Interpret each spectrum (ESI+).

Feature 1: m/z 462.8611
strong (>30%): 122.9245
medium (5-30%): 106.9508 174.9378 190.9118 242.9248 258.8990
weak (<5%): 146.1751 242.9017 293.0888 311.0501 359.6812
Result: Reads as inorganic or metal-containing ion. Estimated probability 0.80. Retention 106 s.

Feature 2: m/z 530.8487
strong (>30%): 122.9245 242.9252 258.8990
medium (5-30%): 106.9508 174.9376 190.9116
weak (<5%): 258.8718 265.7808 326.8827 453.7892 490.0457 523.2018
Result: Reads as inorganic or metal-containing ion. Estimated probability 0.80. Retention 107 s.

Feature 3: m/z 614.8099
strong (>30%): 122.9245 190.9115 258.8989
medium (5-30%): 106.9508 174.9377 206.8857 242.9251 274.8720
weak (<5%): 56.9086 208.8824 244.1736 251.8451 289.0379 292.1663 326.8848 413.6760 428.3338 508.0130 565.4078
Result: Reads as inorganic or metal-containing ion. Estimated probability 0.80. Retention 107 s.

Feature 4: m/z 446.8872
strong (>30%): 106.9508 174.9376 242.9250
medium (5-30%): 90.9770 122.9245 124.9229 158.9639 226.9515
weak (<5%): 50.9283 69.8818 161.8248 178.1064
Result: Reads as inorganic or metal-containing ion. Estimated probability 0.80. Retention 107 s.

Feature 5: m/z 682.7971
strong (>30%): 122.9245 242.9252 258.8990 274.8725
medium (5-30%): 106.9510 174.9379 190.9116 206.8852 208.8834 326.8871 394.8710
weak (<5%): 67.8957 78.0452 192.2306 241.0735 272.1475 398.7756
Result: Reads as inorganic or metal-containing ion. Estimated probability 0.80. Retention 107 s.

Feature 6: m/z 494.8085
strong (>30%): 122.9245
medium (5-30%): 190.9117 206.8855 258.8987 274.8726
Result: Reads as inorganic or metal-containing ion. Estimated probability 0.80. Retention 107 s.

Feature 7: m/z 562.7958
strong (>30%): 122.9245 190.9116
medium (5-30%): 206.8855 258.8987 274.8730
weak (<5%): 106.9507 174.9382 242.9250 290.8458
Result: Reads as inorganic or metal-containing ion. Estimated probability 0.80. Retention 107 s.

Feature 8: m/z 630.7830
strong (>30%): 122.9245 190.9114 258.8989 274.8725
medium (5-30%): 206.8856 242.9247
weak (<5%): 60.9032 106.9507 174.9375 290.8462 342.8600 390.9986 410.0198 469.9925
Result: Reads as inorganic or metal-containing ion. Estimated probability 0.80. Retention 107 s.

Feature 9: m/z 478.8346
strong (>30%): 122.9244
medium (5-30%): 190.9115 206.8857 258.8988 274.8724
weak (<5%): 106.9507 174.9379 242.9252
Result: Reads as inorganic or metal-containing ion. Estimated probability 0.80. Retention 107 s.

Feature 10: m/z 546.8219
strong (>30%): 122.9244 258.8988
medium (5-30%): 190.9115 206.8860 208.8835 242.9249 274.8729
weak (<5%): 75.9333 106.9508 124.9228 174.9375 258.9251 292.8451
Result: Reads as inorganic or metal-containing ion. Estimated probability 0.80. Retention 108 s.

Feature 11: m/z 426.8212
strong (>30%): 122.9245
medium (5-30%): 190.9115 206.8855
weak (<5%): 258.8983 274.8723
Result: Reads as inorganic or metal-containing ion. Estimated probability 0.80. Retention 108 s.

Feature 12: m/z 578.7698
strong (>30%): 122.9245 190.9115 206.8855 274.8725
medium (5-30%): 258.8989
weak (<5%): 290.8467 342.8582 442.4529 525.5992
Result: Reads as inorganic or metal-containing ion. Estimated probability 0.80. Retention 108 s.

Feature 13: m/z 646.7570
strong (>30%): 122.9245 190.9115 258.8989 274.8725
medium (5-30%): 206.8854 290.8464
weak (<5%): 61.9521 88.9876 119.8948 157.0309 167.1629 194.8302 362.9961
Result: Reads as inorganic or metal-containing ion. Estimated probability 0.80. Retention 108 s.

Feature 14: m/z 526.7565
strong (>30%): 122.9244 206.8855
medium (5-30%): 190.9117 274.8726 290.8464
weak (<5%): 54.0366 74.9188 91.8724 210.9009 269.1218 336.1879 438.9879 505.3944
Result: Reads as inorganic or metal-containing ion. Estimated probability 0.80. Retention 108 s.

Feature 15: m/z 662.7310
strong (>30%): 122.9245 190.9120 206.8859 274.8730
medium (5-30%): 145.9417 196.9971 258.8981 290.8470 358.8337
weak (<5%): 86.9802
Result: Reads as inorganic or metal-containing ion. Estimated probability 0.80. Retention 108 s.

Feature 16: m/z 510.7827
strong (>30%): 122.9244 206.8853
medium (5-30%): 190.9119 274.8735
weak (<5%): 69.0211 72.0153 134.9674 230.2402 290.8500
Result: Reads as inorganic or metal-containing ion. Estimated probability 0.80. Retention 109 s.

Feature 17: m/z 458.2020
strong (>30%): 222.1118 [C12H16NO3+] 458.2029 [C21H32NO10+ precursor]
medium (5-30%): 296.1489 [C15H22NO5+]
weak (<5%): 85.0291 [C4H5O2+] 127.0380 [C6H7O3+] 160.1280 161.0599 [C10H9O2+] 425.8026
Result: Ion formula probably C21H32NO10+. Estimated probability 0.61. Retention 116 s.

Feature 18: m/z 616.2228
strong (>30%): 136.0756 165.0543 [C9H9O3+] 182.0809 [C9H12NO3+]
weak (<5%): 78.0041 119.0496 123.0440 [C7H7O2+] 129.0546 138.9743 159.0717 178.0866
Result: Ion formula probably C27H38NO15+. Estimated probability 0.69. Retention 116 s.

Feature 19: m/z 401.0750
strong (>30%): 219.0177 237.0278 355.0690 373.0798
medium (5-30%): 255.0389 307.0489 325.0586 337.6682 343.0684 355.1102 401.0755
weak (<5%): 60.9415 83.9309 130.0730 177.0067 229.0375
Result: Reads as metal adduct ion. Estimated probability 0.72. Retention 174 s.

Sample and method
Sample origin: Plectranthus barbatus
MS platform: Orbitrap Fusion
This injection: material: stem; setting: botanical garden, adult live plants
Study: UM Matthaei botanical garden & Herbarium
Tags: Plant peptides
